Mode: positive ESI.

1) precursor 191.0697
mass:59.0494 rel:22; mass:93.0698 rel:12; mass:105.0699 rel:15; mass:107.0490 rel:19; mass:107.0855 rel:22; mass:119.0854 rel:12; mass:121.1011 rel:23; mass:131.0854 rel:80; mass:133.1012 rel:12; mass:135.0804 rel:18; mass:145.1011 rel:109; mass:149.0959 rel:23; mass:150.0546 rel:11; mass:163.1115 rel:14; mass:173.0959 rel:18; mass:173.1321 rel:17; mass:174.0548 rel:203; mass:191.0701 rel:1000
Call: Best ion formula, uncertain: C11H11O3+. A better scan would help confirm this. Eluted at 256 s.

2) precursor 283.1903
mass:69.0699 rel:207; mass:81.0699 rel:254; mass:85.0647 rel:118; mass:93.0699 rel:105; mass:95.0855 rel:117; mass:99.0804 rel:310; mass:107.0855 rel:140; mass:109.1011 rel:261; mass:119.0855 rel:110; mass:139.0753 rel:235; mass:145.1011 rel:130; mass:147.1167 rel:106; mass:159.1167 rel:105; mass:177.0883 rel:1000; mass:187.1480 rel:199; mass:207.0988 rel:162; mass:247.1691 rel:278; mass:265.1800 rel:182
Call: Likely formula C16H26O4 ([M+H]+, ion C16H27O4+). Eluted at 260 s.
Annotated peaks: 69.0699: C5H9+; 81.0699: C6H9+; 85.0647: C5H9O+ (loss of C11H18O3); 93.0699: C7H9+ (loss of C9H18O4); 95.0855: C7H11+ (loss of C9H16O4); 99.0804: C6H11O+ (loss of C10H16O3); 107.0855: C8H11+ (loss of C8H16O4); 109.1011: C8H13+ (loss of C8H14O4); 119.0855: C9H11+ (loss of C7H16O4); 139.0753: C8H11O2+ (loss of C8H16O2); 145.1011: C11H13+ (loss of C5H14O4); 147.1167: C11H15+ (loss of C5H12O4); 187.1480: C14H19+ (loss of C2H8O4); 247.1691: C16H23O2+ (loss of 2 H2O); 265.1800: C16H25O3+ (loss of H2O)

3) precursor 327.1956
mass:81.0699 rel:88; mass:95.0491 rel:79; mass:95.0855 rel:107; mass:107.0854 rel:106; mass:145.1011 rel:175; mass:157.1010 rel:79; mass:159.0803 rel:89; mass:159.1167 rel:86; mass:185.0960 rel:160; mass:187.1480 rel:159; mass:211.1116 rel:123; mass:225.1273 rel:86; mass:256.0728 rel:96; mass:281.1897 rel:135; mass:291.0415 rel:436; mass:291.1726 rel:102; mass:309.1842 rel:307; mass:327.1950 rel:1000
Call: The ion is C21H27O3+. Eluted at 261 s.
Annotated peaks: 81.0699: C6H9+; 95.0491: C6H7O+; 95.0855: C7H11+; 107.0854: C8H11+; 145.1011: C11H13+ (loss of C10H14O3); 157.1010: C12H13+ (loss of C9H14O3); 159.0803: C11H11O+ (loss of C10H16O2); 159.1167: C12H15+ (loss of C9H12O3); 185.0960: C13H13O+ (loss of C8H14O2); 187.1480: C14H19+ (loss of C7H8O3); 211.1116: C15H15O+ (loss of C6H12O2); 225.1273: C16H17O+ (loss of C5H10O2); 281.1897: C20H25O+ (loss of CH2O2); 309.1842: C21H25O2+ (loss of H2O); 327.1950: C21H27O3+ precursor

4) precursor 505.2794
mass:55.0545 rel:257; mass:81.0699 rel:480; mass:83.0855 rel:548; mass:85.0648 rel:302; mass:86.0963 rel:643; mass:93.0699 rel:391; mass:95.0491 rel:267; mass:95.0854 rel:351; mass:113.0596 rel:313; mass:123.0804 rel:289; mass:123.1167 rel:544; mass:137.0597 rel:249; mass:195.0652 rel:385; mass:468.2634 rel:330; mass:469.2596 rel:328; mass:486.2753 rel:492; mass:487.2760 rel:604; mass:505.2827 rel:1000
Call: Precursor loses 2 H2O to 469.2596. Fragments with one fitting formula: 137.0597 C8H9O2+, 123.1167 C9H15+, 123.0804 C8H11O+, 113.0596 C6H9O2+, 95.0854 C7H11+, 95.0491 C6H7O+, 93.0699 C7H9+, 86.0963 C5H12N+, 85.0648 C5H9O+, 83.0855 C6H11+, 81.0699 C6H9+, 55.0545 C4H7+. Commonly read as 86.0963 (leucine or isoleucine immonium), though other structures fit. No formula scored well. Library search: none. Eluted at 262 s.

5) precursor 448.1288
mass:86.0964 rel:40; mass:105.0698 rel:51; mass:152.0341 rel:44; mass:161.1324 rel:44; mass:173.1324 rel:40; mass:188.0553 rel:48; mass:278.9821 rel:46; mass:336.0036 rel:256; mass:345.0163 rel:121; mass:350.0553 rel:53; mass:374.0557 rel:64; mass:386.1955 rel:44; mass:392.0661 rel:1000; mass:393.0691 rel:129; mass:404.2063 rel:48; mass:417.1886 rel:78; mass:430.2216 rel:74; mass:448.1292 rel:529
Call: Likely metal adduct ion. Eluted at 262 s.

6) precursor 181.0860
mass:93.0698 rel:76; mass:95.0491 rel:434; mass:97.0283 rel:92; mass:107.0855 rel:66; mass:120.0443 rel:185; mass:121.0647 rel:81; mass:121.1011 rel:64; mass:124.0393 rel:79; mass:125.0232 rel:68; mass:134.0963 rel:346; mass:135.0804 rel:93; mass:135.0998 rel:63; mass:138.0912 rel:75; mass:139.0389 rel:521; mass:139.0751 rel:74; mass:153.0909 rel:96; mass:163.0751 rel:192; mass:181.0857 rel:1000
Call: Likely formula C10H12O3 ([M+H]+, ion C10H13O3+). Eluted at 263 s.
Annotated peaks: 93.0698: C7H9+ (loss of C3H4O3); 95.0491: C6H7O+ (loss of C4H6O2); 97.0283: C5H5O2+ (loss of C5H8O); 107.0855: C8H11+ (loss of C2H2O3); 121.0647: C8H9O+ (loss of C2H4O2); 125.0232: C6H5O3+ (loss of C4H8); 135.0804: C9H11O+ (loss of CH2O2); 139.0389: C7H7O3+ (loss of C3H6); 139.0751: C8H11O2+ (loss of C2H2O); 153.0909: C9H13O2+ (loss of CO); 163.0751: C10H11O2+ (loss of H2O); 181.0857: C10H13O3+ precursor

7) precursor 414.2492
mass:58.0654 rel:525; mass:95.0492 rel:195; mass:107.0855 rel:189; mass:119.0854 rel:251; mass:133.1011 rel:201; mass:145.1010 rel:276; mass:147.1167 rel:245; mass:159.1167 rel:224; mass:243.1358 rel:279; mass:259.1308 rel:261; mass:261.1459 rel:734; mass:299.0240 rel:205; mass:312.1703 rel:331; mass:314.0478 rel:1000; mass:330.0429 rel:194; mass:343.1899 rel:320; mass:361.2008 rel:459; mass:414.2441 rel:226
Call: Best ion formula, uncertain: C21H36NO7+. A better scan would help confirm this. Eluted at 266 s.
Annotated peaks: 95.0492: C6H7O+; 107.0855: C8H11+; 119.0854: C9H11+; 145.1010: C11H13+; 147.1167: C11H15+; 159.1167: C12H15+; 343.1899: C21H27O4+ (loss of H9NO3); 361.2008: C21H29O5+ (loss of 2 H2O + NH3); 414.2441: C21H36NO7+ precursor

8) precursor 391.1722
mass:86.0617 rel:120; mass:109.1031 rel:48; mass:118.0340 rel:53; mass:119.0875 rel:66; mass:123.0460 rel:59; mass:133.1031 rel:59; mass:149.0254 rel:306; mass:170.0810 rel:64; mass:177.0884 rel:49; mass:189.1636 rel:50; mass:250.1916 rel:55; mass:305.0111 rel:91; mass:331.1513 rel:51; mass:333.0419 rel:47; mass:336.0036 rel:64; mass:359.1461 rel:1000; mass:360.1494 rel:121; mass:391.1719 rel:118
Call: Likely formula C19H28O7 ([M+Na]+, ion C19H28NaO7+). A better scan would help confirm this. Eluted at 268 s.
Annotated peaks: 177.0884: C9H14NaO2+; 189.1636: C14H21+; 331.1513: C17H24NaO5+ (loss of C2H4O2); 359.1461: C18H24NaO6+ (loss of CH4O); 391.1719: C19H28NaO7+ precursor

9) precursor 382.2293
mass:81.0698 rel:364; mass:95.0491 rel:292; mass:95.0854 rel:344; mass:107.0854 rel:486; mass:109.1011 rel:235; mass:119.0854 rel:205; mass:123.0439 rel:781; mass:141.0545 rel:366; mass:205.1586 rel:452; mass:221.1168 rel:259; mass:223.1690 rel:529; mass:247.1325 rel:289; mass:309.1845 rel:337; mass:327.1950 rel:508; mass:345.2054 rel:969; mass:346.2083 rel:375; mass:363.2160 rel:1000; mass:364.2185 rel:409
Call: Fragments with one fitting formula: 141.0545 C7H9O3+, 123.0439 C7H7O2+, 119.0854 C9H11+, 109.1011 C8H13+, 107.0854 C8H11+, 95.0854 C7H11+, 95.0491 C6H7O+, 81.0698 C6H9+. No formula scored well. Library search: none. Eluted at 271 s.

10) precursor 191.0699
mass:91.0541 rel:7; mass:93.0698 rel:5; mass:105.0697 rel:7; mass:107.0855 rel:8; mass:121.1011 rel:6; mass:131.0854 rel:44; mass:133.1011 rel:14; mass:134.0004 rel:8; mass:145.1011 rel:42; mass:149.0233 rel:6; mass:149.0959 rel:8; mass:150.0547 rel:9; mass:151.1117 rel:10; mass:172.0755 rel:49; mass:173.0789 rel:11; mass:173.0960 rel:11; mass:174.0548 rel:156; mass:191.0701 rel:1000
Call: Best ion formula, uncertain: C11H11O3+. A better scan would help confirm this. Eluted at 272 s.

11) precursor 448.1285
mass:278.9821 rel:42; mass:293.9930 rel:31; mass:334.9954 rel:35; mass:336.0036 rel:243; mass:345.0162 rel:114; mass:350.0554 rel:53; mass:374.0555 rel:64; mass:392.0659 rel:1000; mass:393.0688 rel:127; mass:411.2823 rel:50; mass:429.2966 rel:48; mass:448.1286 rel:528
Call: Likely metal adduct ion. Eluted at 272 s.

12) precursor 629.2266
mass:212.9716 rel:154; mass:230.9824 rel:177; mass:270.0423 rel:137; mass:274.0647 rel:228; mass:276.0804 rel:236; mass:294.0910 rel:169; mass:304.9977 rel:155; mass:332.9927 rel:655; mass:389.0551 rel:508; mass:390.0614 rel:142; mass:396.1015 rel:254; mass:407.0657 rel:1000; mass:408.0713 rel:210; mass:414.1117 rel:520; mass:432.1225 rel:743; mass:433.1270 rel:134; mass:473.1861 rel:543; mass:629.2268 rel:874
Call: Tentative formulas, best first: C30H37N4O9S+, score 0.10. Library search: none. Eluted at 276 s.

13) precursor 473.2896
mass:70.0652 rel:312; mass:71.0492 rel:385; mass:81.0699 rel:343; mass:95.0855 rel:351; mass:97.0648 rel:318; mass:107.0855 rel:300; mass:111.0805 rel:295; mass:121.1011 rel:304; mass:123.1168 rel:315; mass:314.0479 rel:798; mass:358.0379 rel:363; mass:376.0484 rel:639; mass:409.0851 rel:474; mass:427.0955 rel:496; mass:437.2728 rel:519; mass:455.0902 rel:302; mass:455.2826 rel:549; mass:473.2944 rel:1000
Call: Fragments with one fitting formula: 123.1168 C9H15+, 111.0805 C7H11O+, 107.0855 C8H11+, 97.0648 C6H9O+, 95.0855 C7H11+, 81.0699 C6H9+, 71.0492 C4H7O+, 70.0652 C4H8N+. Commonly read as 70.0652 (proline immonium), though other structures fit. No formula scored well. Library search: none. Eluted at 276 s.

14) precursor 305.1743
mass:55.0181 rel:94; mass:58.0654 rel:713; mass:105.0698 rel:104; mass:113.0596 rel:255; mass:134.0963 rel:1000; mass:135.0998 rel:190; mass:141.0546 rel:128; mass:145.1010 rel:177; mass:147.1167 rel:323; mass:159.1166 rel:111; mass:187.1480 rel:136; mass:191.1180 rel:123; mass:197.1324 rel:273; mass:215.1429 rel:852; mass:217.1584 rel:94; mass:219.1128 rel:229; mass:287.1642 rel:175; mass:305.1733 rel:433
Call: The ion is C18H25O4+. Eluted at 277 s.
Annotated peaks: 55.0181: C3H3O+; 105.0698: C8H9+; 113.0596: C6H9O2+ (loss of C12H16O2); 141.0546: C7H9O3+ (loss of C11H16O); 145.1010: C11H13+ (loss of C7H12O4); 147.1167: C11H15+ (loss of C7H10O4); 159.1166: C12H15+ (loss of C6H10O4); 187.1480: C14H19+ (loss of C4H6O4); 197.1324: C15H17+ (loss of C3H8O4); 215.1429: C15H19O+ (loss of C3H6O3); 217.1584: C15H21O+ (loss of C3H4O3); 287.1642: C18H23O3+ (loss of H2O); 305.1733: C18H25O4+ precursor

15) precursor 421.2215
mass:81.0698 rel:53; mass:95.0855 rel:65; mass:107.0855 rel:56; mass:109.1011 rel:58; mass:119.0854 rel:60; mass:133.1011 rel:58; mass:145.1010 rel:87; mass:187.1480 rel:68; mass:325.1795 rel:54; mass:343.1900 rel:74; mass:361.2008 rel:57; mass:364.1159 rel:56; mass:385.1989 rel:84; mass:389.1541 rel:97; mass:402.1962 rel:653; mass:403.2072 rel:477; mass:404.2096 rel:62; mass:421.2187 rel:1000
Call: Fragments with one fitting formula: 145.1010 C11H13+, 119.0854 C9H11+, 109.1011 C8H13+, 107.0855 C8H11+, 95.0855 C7H11+, 81.0698 C6H9+. No formula scored well. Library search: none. Eluted at 277 s.

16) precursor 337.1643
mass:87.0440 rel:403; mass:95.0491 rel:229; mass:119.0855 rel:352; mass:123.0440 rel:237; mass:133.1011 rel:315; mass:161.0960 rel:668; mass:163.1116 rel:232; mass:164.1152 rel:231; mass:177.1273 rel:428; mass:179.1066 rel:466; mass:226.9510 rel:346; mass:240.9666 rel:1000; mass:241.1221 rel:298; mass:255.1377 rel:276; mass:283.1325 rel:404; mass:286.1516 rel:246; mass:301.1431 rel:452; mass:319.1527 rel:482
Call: Likely formula C18H24O6 ([M+H]+, ion C18H25O6+). Eluted at 278 s.
Possible structures for C18H24O6 [M+H]+ (probability): Dihydrotetrodecamycin, CC1OC(=O)C2=C1OC1C(O)C3(O)CCCCC3C(C)(C2=O)C1C (5%); CC(CCC(=O)O)C1=CCC2(C)OC3=C(CC12)C(=O)C(O)CC3O (in silico) (3%); other (92%)
Annotated peaks: 87.0440: C4H7O2+; 95.0491: C6H7O+; 119.0855: C9H11+; 123.0440: C7H7O2+; 161.0960: C11H13O+ (loss of C7H12O5); 163.1116: C11H15O+ (loss of C7H10O5); 177.1273: C12H17O+ (loss of C6H8O5); 179.1066: C11H15O2+ (loss of C7H10O4); 241.1221: C16H17O2+ (loss of C2H8O4); 255.1377: C17H19O2+ (loss of CH6O4); 283.1325: C18H19O3+ (loss of 3 H2O); 301.1431: C18H21O4+ (loss of 2 H2O)

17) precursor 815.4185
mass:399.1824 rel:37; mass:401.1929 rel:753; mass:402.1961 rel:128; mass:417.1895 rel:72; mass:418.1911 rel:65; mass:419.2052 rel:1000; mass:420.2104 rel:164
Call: Best ion formula, uncertain: C42H64NaO14+. Eluted at 280 s.
Annotated peaks: 401.1929: C21H30NaO6+; 419.2052: C23H31O7+

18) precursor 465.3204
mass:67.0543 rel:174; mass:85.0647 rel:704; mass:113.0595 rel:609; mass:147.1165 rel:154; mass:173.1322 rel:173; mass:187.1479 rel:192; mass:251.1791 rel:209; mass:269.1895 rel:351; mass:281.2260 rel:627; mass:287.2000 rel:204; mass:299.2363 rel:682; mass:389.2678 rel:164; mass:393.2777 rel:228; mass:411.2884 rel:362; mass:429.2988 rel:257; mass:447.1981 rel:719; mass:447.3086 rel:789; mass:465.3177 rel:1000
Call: Precursor loses 2 H2O to 429.2988, 3 H2O to 411.2884. Fragments with one fitting formula: 173.1322 C13H17+, 147.1165 C11H15+, 113.0595 C6H9O2+, 85.0647 C5H9O+, 67.0543 C5H7+. No formula scored well. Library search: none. Eluted at 281 s.

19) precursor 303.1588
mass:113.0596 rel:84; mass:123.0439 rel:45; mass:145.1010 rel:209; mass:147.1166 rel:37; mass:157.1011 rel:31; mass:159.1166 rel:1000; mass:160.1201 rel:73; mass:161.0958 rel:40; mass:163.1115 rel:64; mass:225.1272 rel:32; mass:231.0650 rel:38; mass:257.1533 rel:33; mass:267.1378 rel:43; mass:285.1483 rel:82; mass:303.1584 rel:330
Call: The ion is C18H23O4+. A better scan would help confirm this. Eluted at 281 s.
Annotated peaks: 113.0596: C6H9O2+ (loss of C12H14O2); 123.0439: C7H7O2+ (loss of C11H16O2); 145.1010: C11H13+ (loss of C7H10O4); 159.1166: C12H15+ (loss of C6H8O4); 163.1115: C11H15O+ (loss of C7H8O3); 267.1378: C18H19O2+ (loss of 2 H2O); 285.1483: C18H21O3+ (loss of H2O); 303.1584: C18H23O4+ precursor

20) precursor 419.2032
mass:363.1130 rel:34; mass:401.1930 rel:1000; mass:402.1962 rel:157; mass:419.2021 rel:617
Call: Likely formula C21H32O7 ([M+Na]+, ion C21H32NaO7+). Eluted at 282 s.
Annotated peaks: 401.1930: C21H30NaO6+ (loss of H2O); 419.2021: C21H32NaO7+ precursor

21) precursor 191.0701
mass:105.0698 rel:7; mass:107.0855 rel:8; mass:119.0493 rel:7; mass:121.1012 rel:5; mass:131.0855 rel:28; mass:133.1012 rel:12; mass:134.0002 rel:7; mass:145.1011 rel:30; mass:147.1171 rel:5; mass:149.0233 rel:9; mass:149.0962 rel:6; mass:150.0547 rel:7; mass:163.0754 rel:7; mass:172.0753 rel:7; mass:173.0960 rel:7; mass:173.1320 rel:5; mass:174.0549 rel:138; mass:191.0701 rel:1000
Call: The ion is C11H11O3+. A better scan would help confirm this. Eluted at 282 s.

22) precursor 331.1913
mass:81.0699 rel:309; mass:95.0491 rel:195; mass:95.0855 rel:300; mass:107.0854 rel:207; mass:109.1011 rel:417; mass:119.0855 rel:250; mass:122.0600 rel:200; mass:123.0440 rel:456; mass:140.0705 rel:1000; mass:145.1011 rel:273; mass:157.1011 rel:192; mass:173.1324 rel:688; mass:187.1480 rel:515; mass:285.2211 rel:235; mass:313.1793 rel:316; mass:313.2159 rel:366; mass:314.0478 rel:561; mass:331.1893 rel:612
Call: Fragments with one fitting formula: 173.1324 C13H17+, 157.1011 C12H13+, 145.1011 C11H13+, 140.0705 C7H10NO2+, 123.0440 C7H7O2+, 122.0600 C7H8NO+, 119.0855 C9H11+, 109.1011 C8H13+, 107.0854 C8H11+, 95.0855 C7H11+, 95.0491 C6H7O+, 81.0699 C6H9+. No formula scored well. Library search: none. Eluted at 288 s.

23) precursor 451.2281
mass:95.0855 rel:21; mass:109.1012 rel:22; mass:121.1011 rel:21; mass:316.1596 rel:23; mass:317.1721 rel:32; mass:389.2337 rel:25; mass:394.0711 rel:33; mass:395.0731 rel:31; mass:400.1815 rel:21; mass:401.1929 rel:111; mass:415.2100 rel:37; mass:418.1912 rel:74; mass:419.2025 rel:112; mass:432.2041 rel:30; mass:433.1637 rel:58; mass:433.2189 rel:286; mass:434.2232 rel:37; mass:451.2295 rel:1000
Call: Best ion formula, uncertain: C22H36NaO8+. A better scan would help confirm this. Eluted at 288 s.
Annotated peaks: 95.0855: C7H11+; 109.1012: C8H13+; 317.1721: C17H26NaO4+ (loss of C5H10O4); 419.2025: C21H32NaO7+ (loss of CH4O); 433.2189: C22H34NaO7+ (loss of H2O); 451.2295: C22H36NaO8+ precursor

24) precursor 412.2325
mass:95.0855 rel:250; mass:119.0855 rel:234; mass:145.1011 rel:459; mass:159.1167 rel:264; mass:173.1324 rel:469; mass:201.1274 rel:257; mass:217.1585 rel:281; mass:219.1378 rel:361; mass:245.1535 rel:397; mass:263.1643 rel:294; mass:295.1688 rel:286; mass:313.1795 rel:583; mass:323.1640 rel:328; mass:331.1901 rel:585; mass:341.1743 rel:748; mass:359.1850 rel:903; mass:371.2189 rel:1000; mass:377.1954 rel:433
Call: Likely formula C21H30O7 ([M+NH4]+, ion C21H34NO7+). Eluted at 288 s.
Annotated peaks: 95.0855: C7H11+; 119.0855: C9H11+; 145.1011: C11H13+; 159.1167: C12H15+; 173.1324: C13H17+; 201.1274: C14H17O+; 217.1585: C15H21O+ (loss of C6H13NO6); 219.1378: C14H19O2+ (loss of C7H15NO5); 245.1535: C16H21O2+ (loss of C5H13NO5); 263.1643: C16H23O3+ (loss of C5H11NO4); 295.1688: C20H23O2+ (loss of CH11NO5); 313.1795: C20H25O3+ (loss of CH9NO4); 323.1640: C21H23O3+ (loss of H11NO4); 331.1901: C20H27O4+ (loss of CH7NO3); 341.1743: C21H25O4+ (loss of H9NO3); 359.1850: C21H27O5+ (loss of 2 H2O + NH3); 377.1954: C21H29O6+ (loss of H2O + NH3)

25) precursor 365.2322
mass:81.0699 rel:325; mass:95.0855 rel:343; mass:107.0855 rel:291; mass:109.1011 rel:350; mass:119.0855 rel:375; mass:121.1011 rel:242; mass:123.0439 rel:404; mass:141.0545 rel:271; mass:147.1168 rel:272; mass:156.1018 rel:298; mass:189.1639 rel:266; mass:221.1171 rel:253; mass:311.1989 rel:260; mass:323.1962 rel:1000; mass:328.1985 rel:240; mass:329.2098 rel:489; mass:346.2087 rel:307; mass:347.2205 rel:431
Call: Likely formula C21H32O5 ([M+H]+, ion C21H33O5+). Eluted at 290 s.
Annotated peaks: 81.0699: C6H9+; 95.0855: C7H11+; 107.0855: C8H11+; 109.1011: C8H13+; 119.0855: C9H11+; 123.0439: C7H7O2+; 141.0545: C7H9O3+; 147.1168: C11H15+; 189.1639: C14H21+ (loss of C7H12O5); 221.1171: C13H17O3+ (loss of C8H16O2); 329.2098: C21H29O3+ (loss of 2 H2O); 347.2205: C21H31O4+ (loss of H2O)

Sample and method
Species: Alternaria
Mass spectrometer: Q Exactive
Sample: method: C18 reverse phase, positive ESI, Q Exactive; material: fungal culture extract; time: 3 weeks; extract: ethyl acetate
Dataset: Chemical and Genetic Fungal Diversity
Accession: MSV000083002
